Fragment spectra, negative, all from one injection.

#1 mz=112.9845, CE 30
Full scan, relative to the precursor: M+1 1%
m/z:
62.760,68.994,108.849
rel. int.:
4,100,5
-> [M-H]- of C2HF3O2; a weak lead is Trifluoroacetic acid, O=C(O)C(F)(F)F or something close to it. Estimated probability 0.52. tR 1.8 min.
Annotated peaks: 68.994 CF3-
Chance of each structure for C2HF3O2 [M-H]-: Trifluoroacetic acid, O=C(O)C(F)(F)F (0.48); none of these (0.52)

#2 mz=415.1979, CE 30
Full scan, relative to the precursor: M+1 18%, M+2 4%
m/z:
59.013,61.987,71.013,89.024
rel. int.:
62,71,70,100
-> The ion is C20H31O9-. A better scan would help confirm this. Estimated probability 0.98. tR 1.9 min.
Annotated peaks: 89.024 C3H5O3-; 71.013 C3H3O2-; 59.013 C2H3O2-

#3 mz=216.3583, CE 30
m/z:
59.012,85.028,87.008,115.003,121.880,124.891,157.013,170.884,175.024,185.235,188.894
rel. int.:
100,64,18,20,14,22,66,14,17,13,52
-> Unassigned. tR 2.9 min.

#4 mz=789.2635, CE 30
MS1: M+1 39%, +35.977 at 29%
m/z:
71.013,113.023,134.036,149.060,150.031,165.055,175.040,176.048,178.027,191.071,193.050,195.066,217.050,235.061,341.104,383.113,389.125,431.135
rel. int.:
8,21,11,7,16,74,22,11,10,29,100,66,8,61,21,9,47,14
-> Small ions: 113.023 C5H5O3-, 71.013 C3H3O2-. Possible markers: 113.023 (hexuronic acid or hexose fragment). tR 1.9 min.

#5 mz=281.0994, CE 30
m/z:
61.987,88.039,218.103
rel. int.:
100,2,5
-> The ion is C9H17N2O8-. Estimated probability 0.96. tR 3.2 min.

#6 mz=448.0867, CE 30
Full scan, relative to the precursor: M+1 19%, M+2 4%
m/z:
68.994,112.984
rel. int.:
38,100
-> Tentative composition C18H17F3NO9-. This ion alone may not settle the call. Estimated probability 0.72. tR 1.3 min.
Annotated peaks: 112.984 C2F3O2-; 68.994 CF3-

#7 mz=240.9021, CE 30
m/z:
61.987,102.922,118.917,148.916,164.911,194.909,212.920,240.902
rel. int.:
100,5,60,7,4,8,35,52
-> Likely inorganic or metal-containing ion. Estimated probability 0.80. tR 2.0 min.

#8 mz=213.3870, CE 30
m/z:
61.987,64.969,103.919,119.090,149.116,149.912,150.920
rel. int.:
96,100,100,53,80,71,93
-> Likely inorganic or metal-containing ion. Estimated probability 0.80. tR 2.2 min.

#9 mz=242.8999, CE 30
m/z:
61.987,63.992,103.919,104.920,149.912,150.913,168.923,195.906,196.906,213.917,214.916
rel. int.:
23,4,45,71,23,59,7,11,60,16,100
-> Likely inorganic or metal-containing ion. Estimated probability 0.80. tR 3.5 min.

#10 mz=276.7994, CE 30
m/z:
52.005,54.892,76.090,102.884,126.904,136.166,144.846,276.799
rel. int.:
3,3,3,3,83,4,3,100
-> Likely inorganic or metal-containing ion. Estimated probability 0.65. tR 1.2 min.

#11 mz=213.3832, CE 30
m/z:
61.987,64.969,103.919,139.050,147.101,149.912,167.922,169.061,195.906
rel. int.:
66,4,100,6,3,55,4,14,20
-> Likely inorganic or metal-containing ion. Estimated probability 0.80. tR 2.7 min.

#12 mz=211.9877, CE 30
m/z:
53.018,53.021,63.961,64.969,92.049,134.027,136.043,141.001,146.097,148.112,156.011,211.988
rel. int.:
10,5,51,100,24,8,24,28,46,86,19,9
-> Unknown. The spectrum may be mixed. tR 1.7 min.

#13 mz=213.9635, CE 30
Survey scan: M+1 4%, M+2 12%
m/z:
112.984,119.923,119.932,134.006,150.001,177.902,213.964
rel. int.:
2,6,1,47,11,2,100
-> [M-H]- of C7H5NO3S2; best candidate, uncertain: 2-Benzothiazolesulfonic acid, O=S(=O)(O)c1nc2ccccc2s1. Estimated probability 0.60. tR 1.2 min.
Annotated peaks: 213.964 precursor; 150.001 C7H4NOS-; 134.006 C7H4NS-
Chance of each structure for C7H5NO3S2 [M-H]-: 2-Benzothiazolesulfonic acid, O=S(=O)(O)c1nc2ccccc2s1 (0.60); none of these (0.40)

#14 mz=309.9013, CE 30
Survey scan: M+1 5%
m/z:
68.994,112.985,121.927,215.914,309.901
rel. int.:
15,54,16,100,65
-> Likely inorganic or metal-containing ion. Estimated probability 0.80. tR 1.3 min.

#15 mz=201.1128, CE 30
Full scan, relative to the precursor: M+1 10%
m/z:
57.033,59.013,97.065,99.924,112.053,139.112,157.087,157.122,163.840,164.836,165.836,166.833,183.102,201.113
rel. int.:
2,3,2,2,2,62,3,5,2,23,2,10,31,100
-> [M-H]- of C10H18O4, probably Sebacic acid, O=C(O)CCCCCCCCC(=O)O. Estimated probability 0.78. tR 1.3 min.
Annotated peaks: 201.113 precursor; 183.102 C10H15O3-; 157.122 C9H17O2-; 157.087 C8H13O3-; 139.112 C9H15O-; 59.013 C2H3O2- acetate or sugar cross-ring ion
Chance of each structure for C10H18O4 [M-H]-: Sebacic acid, O=C(O)CCCCCCCCC(=O)O (0.78); none of these (0.22)

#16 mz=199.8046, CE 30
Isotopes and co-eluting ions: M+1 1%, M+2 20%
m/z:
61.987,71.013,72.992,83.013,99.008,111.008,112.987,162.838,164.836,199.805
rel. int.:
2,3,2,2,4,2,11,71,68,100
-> Likely inorganic or metal-containing ion. Estimated probability 0.80. tR 3.6 min.

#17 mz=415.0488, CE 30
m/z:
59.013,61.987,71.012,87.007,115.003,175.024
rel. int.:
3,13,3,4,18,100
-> Ranked ion formulas (unconfirmed): C11H15N2O15- (100% of fragment height). Small ions: 115.003 C4H3O4-. tR 2.8 min.

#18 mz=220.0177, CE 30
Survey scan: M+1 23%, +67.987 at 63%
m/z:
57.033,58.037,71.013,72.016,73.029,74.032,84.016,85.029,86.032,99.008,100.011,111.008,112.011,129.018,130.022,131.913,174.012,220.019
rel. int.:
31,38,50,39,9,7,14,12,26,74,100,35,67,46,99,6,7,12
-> The ion is C7H7O8-. What was isolated is the M+1 isotope of that ion. tR 1.3 min.

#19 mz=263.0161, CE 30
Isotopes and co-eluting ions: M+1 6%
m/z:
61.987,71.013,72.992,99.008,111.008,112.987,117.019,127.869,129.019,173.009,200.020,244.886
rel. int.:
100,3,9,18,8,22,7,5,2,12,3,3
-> Tentative composition C7H7N2O9-. Estimated probability 0.70. tR 3.6 min.
Annotated peaks: 173.009 C6H5O6-; 117.019 C4H5O4-; 112.987 C4HO4-; 111.008 C5H3O3-; 99.008 C4H3O3-; 72.992 C2HO3-

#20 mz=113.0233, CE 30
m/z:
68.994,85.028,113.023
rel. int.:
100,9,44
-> C5H5O3-; most likely C5H6O3 as [M-H]-. No structure assigned. Some main peaks are unassigned, so the spectrum may be mixed. The spectrum may be mixed. tR 1.5 min.

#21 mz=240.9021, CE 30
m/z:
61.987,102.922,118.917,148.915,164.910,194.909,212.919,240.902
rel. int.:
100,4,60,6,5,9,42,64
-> Likely inorganic or metal-containing ion. Estimated probability 0.80. tR 3.3 min.

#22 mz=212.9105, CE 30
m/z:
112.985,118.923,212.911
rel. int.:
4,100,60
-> Likely inorganic or metal-containing ion. Estimated probability 0.80. tR 1.3 min.

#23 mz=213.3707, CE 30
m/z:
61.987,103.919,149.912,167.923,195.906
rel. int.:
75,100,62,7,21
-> Likely inorganic or metal-containing ion. Estimated probability 0.80. The spectrum may be mixed. tR 3.5 min.

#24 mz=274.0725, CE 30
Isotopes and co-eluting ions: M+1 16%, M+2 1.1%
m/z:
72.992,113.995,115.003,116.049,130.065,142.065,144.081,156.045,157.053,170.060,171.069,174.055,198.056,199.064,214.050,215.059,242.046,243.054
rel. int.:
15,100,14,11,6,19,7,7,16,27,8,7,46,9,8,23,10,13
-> C14H12NO5-; most likely C14H13NO5 as [M-H]-. No structure assigned. Estimated probability 0.89. tR 1.4 min.
Annotated peaks: 214.050 C12H8NO3-; 198.056 C12H8NO2-; 174.055 C10H8NO2-; 170.060 C11H8NO-; 157.053 C10H7NO-•; 156.045 C10H6NO-; 144.081 C10H10N-; 142.065 C10H8N-; 130.065 C9H8N-; 116.049 C8H6N-; 115.003 C4H3O4-; 113.995 C4H2O4-•; 72.992 C2HO3-

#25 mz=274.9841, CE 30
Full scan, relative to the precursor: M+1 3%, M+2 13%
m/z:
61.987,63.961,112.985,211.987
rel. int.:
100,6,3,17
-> Likely inorganic or metal-containing ion. Estimated probability 0.80. tR 1.4 min.

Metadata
Species: Arabidopsis thaliana
MS platform: Thermo Q Exactive HF hybrid Orbitrap
Method: HILIC amide, negative mode
Material: plant tissue
Dataset: Arabidopsis Nit1 knockout metabolomics
